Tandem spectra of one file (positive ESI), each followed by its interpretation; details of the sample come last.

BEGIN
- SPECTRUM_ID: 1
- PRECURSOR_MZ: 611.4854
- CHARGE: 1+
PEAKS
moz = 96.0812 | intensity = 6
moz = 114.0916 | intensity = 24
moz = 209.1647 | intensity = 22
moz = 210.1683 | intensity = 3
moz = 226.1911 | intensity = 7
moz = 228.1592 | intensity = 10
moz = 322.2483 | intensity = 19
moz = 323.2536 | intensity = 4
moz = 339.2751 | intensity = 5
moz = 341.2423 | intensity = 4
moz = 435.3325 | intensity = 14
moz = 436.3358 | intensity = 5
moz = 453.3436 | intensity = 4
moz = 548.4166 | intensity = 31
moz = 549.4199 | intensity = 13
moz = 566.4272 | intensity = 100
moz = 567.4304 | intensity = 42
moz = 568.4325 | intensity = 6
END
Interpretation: Losses from the precursor: C2H7N to 566.4272. By mass alone: 114.0916 C6H12NO+, 96.0812 C6H10N+. No confident formula. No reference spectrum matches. RT 155 s.

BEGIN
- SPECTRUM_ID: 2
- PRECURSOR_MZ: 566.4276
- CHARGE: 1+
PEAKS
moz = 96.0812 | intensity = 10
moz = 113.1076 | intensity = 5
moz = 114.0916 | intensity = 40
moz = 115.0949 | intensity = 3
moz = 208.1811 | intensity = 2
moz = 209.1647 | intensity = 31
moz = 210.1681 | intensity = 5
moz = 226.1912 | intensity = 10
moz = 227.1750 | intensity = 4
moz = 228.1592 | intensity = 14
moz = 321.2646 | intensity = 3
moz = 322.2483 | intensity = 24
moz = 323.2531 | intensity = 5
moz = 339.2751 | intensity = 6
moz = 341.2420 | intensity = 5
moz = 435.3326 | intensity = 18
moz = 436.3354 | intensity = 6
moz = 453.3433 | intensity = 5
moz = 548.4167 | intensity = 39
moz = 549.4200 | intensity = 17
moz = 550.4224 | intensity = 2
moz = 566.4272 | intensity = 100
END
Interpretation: Tentatively O=C1CCCCCNC(=O)CCCCCNC(=O)CCCCCNC(=O)CCCCCNC(=O)CCCCCN1 (C30H55N5O5, [M+H]+). (p = 0.58). RT 155 s.
Structure candidates for C30H55N5O5 [M+H]+, most likely first: O=C1CCCCCNC(=O)CCCCCNC(=O)CCCCCNC(=O)CCCCCNC(=O)CCCCCN1: 0.58; other: 0.42
Fragment ions: 96.0812: C6H10N+; 113.1076: C6H13N2+; 114.0916: C6H12NO+; 208.1811: C12H22N3+; 209.1647: C12H21N2O+; 226.1912: C12H24N3O+; 227.1750: C12H23N2O2+; 228.1592: C12H22NO3+; 322.2483: C18H32N3O2+; 339.2751: C18H35N4O2+; 435.3326: C24H43N4O3+; 453.3433: C24H45N4O4+; 548.4167: C30H54N5O4+ (loss of H2O); 566.4272: C30H56N5O5+ precursor

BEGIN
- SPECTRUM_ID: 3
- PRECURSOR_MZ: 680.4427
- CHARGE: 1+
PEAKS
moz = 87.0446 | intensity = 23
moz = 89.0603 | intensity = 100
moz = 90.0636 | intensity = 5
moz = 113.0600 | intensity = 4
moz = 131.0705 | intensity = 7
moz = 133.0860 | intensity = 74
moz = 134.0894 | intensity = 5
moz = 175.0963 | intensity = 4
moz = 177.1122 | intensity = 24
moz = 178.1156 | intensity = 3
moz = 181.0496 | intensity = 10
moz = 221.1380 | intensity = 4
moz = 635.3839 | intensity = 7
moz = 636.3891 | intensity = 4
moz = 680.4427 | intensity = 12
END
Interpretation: C30H66NO15+; most likely C30H62O15 as [M+NH4]+. No structure assigned. Class: Organooxygen compounds. (p = 0.86). RT 156 s.
Structure candidates for C30H62O15 [M+NH4]+, most likely first: CCOCCOCCOCCOCCOCCOCCOCCOCCOCCOCCOCCOCCOCCOCCO: 0.43; OCCOCCOCCOCCOCCOCCOCCCCOCCOCCOCCOCCOCCOCCOCCO: 0.17; other: 0.40
Fragment ions: 87.0446: C4H7O2+; 89.0603: C4H9O2+; 131.0705: C6H11O3+; 175.0963: C8H15O4+; 177.1122: C8H17O4+; 181.0496: C9H9O4+; 221.1380: C10H21O5+; 635.3839: C28H59O15+ (loss of C2H7N); 680.4427: C30H66NO15+ precursor

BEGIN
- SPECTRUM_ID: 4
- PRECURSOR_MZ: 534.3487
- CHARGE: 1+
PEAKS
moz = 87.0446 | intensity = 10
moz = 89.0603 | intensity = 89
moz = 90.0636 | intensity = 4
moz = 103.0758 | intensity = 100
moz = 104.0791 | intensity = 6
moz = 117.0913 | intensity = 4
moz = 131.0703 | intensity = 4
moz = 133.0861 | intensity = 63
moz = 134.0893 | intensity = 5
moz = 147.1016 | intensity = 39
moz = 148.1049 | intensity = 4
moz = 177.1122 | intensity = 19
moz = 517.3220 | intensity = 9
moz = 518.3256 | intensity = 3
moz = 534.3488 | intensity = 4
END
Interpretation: Likely COCCOCCOCCOCCOCCOCCOCCOCCOCCOCCOCCO (C23H48O12, [M+NH4]+). Class: Organooxygen compounds. (p = 0.77). RT 156 s.
Structure candidates for C23H48O12 [M+NH4]+, most likely first: COCCOCCOCCOCCOCCOCCOCCOCCOCCOCCOCCO: 0.77; other: 0.23
Fragment ions: 87.0446: C4H7O2+; 89.0603: C4H9O2+; 103.0758: C5H11O2+ (*CCOCCOC); 117.0913: C6H13O2+; 147.1016: C7H15O3+ (*CCOCCOCCOC); 177.1122: C8H17O4+; 517.3220: C23H49O12+ (loss of NH3); 534.3488: C23H52NO12+ precursor

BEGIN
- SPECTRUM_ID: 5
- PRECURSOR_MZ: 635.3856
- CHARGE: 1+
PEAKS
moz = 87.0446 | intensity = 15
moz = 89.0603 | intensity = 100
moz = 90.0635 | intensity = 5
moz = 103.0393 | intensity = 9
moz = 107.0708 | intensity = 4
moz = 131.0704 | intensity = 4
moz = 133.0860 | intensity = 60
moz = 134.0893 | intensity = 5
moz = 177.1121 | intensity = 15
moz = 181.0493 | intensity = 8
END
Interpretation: Likely HO-PEG14-OH, OCCOCCOCCOCCOCCOCCOCCOCCOCCOCCOCCOCCOCCOCCO (C28H58O15, [M+H]+). Class: Organooxygen compounds. (p = 0.82). RT 156 s.
Structure candidates for C28H58O15 [M+H]+, most likely first: HO-PEG14-OH, OCCOCCOCCOCCOCCOCCOCCOCCOCCOCCOCCOCCOCCOCCO: 0.82; other: 0.18
Fragment ions: 87.0446: C4H7O2+; 89.0603: C4H9O2+ (*CCOCCO); 103.0393: C4H7O3+; 131.0704: C6H11O3+; 177.1121: C8H17O4+ (*CCOCCOCCOCCO); 181.0493: C9H9O4+

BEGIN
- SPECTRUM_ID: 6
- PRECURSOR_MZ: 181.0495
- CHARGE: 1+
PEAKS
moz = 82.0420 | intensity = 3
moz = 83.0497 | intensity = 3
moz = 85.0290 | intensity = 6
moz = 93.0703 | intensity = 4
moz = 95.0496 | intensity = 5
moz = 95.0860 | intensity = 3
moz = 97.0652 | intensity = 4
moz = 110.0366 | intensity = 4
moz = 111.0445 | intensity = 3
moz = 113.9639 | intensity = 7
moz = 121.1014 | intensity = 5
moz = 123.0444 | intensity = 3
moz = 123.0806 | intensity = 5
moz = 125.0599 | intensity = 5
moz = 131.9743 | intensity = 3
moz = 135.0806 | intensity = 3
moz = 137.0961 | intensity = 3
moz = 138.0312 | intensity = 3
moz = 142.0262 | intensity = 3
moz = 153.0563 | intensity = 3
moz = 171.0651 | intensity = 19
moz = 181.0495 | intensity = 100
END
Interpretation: The ion is C9H9O4+. Possibly formed in the source. RT 157 s.

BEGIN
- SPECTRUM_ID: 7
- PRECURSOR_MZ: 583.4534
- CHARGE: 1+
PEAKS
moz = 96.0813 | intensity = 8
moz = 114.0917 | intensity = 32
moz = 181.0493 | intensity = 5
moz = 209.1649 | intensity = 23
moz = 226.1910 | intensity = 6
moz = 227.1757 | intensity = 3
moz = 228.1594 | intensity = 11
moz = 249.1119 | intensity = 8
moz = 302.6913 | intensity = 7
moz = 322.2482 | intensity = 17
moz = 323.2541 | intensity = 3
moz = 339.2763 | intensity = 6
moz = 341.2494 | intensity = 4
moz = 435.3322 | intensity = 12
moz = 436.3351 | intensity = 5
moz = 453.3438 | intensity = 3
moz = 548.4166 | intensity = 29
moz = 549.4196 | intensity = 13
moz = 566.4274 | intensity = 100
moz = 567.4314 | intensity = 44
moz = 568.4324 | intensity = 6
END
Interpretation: C30H59N6O5+; most likely C30H55N5O5 as [M+NH4]+. No structure assigned. (p = 0.71). RT 157 s.
Structure candidates for C30H55N5O5 [M+NH4]+, most likely first: O=C1CCCCCNC(=O)CCCCCNC(=O)CCCCCNC(=O)CCCCCNC(=O)CCCCCN1: 0.49; other: 0.51
Fragment ions: 96.0813: C6H10N+; 114.0917: C6H12NO+; 181.0493: C9H9O4+; 209.1649: C12H21N2O+; 226.1910: C12H24N3O+; 228.1594: C12H22NO3+; 249.1119: C14H17O4+; 322.2482: C18H32N3O2+; 339.2763: C18H35N4O2+; 341.2494: C12H33N6O5+; 435.3322: C24H43N4O3+; 548.4166: C30H54N5O4+ (loss of H2O + NH3); 566.4274: C30H56N5O5+ (loss of NH3)

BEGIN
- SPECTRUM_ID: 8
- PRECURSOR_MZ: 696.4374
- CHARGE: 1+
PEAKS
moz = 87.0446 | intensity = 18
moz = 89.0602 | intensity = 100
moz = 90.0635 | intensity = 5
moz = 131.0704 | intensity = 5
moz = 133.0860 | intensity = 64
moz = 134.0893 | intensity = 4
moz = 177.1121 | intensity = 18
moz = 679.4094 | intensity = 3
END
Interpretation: Likely HO-PEG15-OH, OCCOCCOCCOCCOCCOCCOCCOCCOCCOCCOCCOCCOCCOCCOCCO (C30H62O16, [M+NH4]+). Class: Organooxygen compounds. (p = 0.89). RT 158 s.
Structure candidates for C30H62O16 [M+NH4]+, most likely first: HO-PEG15-OH, OCCOCCOCCOCCOCCOCCOCCOCCOCCOCCOCCOCCOCCOCCOCCO: 0.89; other: 0.11
Fragment ions: 87.0446: C4H7O2+; 89.0602: C4H9O2+ (*CCOCCO); 131.0704: C6H11O3+; 177.1121: C8H17O4+ (*CCOCCOCCOCCO)

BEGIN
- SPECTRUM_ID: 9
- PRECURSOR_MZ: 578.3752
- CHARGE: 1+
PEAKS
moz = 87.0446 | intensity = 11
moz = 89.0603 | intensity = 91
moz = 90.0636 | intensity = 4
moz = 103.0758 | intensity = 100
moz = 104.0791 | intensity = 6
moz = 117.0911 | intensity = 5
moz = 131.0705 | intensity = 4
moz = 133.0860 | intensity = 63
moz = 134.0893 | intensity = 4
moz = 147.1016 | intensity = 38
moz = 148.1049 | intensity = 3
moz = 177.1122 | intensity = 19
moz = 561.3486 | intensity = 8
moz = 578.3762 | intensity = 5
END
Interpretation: Likely COCCOCCOCCOCCOCCOCCOCCOCCOCCOCCOCCOCCO (C25H52O13, [M+NH4]+). Class: Organooxygen compounds. (p = 0.70). RT 160 s.
Structure candidates for C25H52O13 [M+NH4]+, most likely first: COCCOCCOCCOCCOCCOCCOCCOCCOCCOCCOCCOCCO: 0.70; other: 0.30
Fragment ions: 87.0446: C4H7O2+; 89.0603: C4H9O2+; 103.0758: C5H11O2+ (*CCOCCOC); 117.0911: C6H13O2+; 131.0705: C6H11O3+; 147.1016: C7H15O3+ (*CCOCCOCCOC); 177.1122: C8H17O4+; 561.3486: C25H53O13+ (loss of NH3); 578.3762: C25H56NO13+ precursor

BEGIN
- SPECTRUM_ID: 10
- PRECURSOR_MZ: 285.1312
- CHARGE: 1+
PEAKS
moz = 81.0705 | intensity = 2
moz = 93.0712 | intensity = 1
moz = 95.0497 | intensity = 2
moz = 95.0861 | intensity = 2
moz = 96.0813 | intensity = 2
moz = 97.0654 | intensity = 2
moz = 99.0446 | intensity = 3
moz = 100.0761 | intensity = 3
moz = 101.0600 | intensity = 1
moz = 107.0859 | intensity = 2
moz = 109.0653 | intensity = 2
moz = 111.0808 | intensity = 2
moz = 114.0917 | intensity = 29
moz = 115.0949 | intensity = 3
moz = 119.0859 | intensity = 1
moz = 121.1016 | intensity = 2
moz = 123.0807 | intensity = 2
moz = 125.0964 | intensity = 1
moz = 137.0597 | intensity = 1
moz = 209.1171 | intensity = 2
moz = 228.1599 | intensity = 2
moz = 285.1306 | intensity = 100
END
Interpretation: The ion is C12H22NaO6+. This ion alone may not settle the call. RT 161 s.

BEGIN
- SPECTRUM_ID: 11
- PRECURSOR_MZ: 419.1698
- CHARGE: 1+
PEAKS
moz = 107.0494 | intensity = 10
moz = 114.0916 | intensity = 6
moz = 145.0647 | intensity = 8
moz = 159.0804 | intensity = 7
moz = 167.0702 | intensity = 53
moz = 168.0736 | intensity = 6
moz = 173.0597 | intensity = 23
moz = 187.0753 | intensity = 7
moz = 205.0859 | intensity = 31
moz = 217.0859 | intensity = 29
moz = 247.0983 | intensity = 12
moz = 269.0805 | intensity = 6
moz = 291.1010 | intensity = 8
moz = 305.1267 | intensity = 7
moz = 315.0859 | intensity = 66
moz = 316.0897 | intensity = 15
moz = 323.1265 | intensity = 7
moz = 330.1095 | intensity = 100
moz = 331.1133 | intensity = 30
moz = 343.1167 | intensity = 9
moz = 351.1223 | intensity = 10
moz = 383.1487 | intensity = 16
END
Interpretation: [M+H]+ of C22H26O8; probably syringaresinol, COc1cc(C2OCC3C(c4cc(OC)c(O)c(OC)c4)OCC23)cc(OC)c1O or a near isomer. (p = 0.80). RT 162 s.
Structure candidates for C22H26O8 [M+H]+, most likely first: syringaresinol, COc1cc(C2OCC3C(c4cc(OC)c(O)c(OC)c4)OCC23)cc(OC)c1O: 0.44; other: 0.56
Fragment ions: 107.0494: C7H7O+; 145.0647: C10H9O+; 159.0804: C11H11O+; 167.0702: C9H11O3+; 173.0597: C11H9O2+; 187.0753: C12H11O2+; 205.0859: C12H13O3+; 217.0859: C13H13O3+; 269.0805: C16H13O4+; 291.1010: C19H15O3+; 315.0859: C17H15O6+; 323.1265: C20H19O4+ (loss of C2H8O4); 330.1095: C18H18O6+•; 343.1167: C19H19O6+ (loss of C3H8O2); 351.1223: C21H19O5+ (loss of CH8O3); 383.1487: C22H23O6+ (loss of 2 H2O)

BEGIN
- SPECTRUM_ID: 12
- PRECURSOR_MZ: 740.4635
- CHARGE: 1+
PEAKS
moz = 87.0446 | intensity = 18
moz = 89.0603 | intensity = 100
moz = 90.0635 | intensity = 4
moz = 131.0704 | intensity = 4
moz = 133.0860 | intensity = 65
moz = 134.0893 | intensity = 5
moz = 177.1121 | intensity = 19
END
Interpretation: Likely HO-PEG16-OH, OCCOCCOCCOCCOCCOCCOCCOCCOCCOCCOCCOCCOCCOCCOCCOCCO (C32H66O17, [M+NH4]+). Class: Organooxygen compounds. (p = 0.84). RT 162 s.
Structure candidates for C32H66O17 [M+NH4]+, most likely first: HO-PEG16-OH, OCCOCCOCCOCCOCCOCCOCCOCCOCCOCCOCCOCCOCCOCCOCCOCCO: 0.84; other: 0.16
Fragment ions: 87.0446: C4H7O2+; 89.0603: C4H9O2+ (*CCOCCO); 131.0704: C6H11O3+; 177.1121: C8H17O4+ (*CCOCCOCCOCCO)

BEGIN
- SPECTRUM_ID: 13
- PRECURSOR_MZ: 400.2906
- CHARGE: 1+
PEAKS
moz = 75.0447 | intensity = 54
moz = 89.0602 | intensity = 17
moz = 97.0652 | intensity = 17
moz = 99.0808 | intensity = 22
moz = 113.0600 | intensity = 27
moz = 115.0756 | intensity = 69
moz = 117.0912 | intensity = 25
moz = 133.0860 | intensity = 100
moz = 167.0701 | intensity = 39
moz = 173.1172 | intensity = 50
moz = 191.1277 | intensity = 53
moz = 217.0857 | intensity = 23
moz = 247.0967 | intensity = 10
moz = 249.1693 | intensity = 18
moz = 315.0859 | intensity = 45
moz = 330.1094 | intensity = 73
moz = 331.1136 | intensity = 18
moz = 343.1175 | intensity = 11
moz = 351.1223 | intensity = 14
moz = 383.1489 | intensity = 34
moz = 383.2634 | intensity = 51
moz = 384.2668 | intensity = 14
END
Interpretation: Ion formula probably C18H42NO8+. This ion alone may not settle the call. (p = 0.85). RT 164 s.
Fragment ions: 75.0447: C3H7O2+; 89.0602: C4H9O2+; 97.0652: C6H9O+; 99.0808: C6H11O+; 113.0600: C6H9O2+; 115.0756: C6H11O2+; 117.0912: C6H13O2+; 167.0701: C9H11O3+; 173.1172: C9H17O3+; 191.1277: C9H19O4+; 383.2634: C18H39O8+ (loss of NH3)

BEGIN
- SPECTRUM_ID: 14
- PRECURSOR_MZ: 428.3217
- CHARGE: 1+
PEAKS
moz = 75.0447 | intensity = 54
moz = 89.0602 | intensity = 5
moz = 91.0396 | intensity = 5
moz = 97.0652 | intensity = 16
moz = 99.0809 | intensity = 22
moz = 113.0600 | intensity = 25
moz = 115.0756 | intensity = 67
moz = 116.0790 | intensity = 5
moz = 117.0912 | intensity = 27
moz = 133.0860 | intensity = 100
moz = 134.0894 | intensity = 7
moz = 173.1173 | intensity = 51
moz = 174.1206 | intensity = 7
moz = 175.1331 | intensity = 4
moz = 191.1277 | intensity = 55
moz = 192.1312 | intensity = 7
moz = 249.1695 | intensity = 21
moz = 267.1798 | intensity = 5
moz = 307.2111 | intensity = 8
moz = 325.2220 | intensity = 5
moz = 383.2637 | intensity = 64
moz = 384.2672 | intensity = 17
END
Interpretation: Losses from the precursor: C2H7N to 383.2637. By mass alone: 117.0912 C6H13O2+, 115.0756 C6H11O2+, 113.0600 C6H9O2+, 99.0809 C6H11O+, 97.0652 C6H9O+, 91.0396 C3H7O3+, 89.0602 C4H9O2+, 75.0447 C3H7O2+. No confident formula. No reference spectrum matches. RT 164 s.

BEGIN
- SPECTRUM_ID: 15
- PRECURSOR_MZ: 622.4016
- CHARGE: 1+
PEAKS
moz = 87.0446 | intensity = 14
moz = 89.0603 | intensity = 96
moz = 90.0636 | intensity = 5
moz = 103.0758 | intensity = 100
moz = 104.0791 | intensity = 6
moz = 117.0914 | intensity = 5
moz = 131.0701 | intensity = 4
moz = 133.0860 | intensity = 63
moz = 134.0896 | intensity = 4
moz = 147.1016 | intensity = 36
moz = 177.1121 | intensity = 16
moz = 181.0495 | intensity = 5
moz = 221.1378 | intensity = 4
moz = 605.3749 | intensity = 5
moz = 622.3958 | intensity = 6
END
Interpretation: Tentatively COCCOCCOCCOCCOCCOCCOCCOCCOCCOCCOCCOCCOCCO (C27H56O14, [M+NH4]+). Class: Organooxygen compounds. (p = 0.65). RT 164 s.
Structure candidates for C27H56O14 [M+NH4]+, most likely first: COCCOCCOCCOCCOCCOCCOCCOCCOCCOCCOCCOCCOCCO: 0.65; other: 0.35
Fragment ions: 87.0446: C4H7O2+; 89.0603: C4H9O2+; 103.0758: C5H11O2+; 117.0914: C6H13O2+; 131.0701: C6H11O3+; 147.1016: C7H15O3+; 177.1121: C8H17O4+; 181.0495: C9H9O4+; 605.3749: C27H57O14+ (loss of NH3); 622.3958: C27H60NO14+ precursor

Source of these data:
Source given for the study: environmental samples
Mass spectrometer: Q Exactive
Preparation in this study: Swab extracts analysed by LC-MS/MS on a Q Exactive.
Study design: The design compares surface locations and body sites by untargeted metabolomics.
Area: Driver
Material: car surface swab
Study: MS Human habitat Group 3
